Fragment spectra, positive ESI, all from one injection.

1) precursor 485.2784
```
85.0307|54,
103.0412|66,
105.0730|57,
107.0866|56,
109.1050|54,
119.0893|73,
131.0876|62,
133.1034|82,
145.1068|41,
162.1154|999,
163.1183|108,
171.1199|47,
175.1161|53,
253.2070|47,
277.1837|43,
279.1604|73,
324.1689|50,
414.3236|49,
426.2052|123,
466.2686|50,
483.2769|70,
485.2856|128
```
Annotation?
Neutral losses: C3H9N to 426.2052. Small ions: 85.0307 C4H5O2+. Elutes at 5.6 min.

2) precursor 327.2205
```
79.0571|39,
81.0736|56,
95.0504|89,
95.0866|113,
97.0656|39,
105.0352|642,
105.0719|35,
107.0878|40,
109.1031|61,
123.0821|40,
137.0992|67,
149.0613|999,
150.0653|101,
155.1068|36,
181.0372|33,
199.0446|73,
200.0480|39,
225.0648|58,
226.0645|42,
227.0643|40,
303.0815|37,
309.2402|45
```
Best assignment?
Ion C18H31O5+, likely [M+H]+ of C18H30O5; structure open. Estimated probability 0.75. Elutes at 6.0 min.
Peak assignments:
  m/z 95.0504 C6H7O+
  m/z 95.0866 C7H11+
  m/z 105.0352 C7H5O+
  m/z 109.1031 C8H13+
  m/z 149.0613 C9H9O2+ (C9H22O3 lost)

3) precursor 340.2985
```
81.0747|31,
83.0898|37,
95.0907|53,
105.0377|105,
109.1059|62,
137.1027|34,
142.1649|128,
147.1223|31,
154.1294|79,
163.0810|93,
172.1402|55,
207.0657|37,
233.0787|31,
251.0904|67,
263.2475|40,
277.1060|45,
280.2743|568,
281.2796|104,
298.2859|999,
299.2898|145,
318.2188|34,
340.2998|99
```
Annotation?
Formula candidates: C19H38N3O2+ 0.13. Elutes at 7.5 min.

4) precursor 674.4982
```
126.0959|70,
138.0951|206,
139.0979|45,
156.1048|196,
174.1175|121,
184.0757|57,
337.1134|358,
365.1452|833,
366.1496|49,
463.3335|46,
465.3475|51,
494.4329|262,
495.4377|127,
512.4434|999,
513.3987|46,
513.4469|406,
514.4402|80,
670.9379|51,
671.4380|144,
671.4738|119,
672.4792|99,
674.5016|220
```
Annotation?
Neutral losses: C6H10O5 to 512.4434, C6H12O6 to 494.4329. Small ions: 156.1048 C8H14NO2+. Elutes at 8.2 min.

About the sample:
Organism or sample type: Homo sapiens
Mass spectrometer: maXis
Preparation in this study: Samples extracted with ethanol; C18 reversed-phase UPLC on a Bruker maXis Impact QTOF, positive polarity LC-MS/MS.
Method: C18 RP-UPLC maXis Impact positive mode
Clinical group: healthy late preterm infant
Material: feces
Keywords: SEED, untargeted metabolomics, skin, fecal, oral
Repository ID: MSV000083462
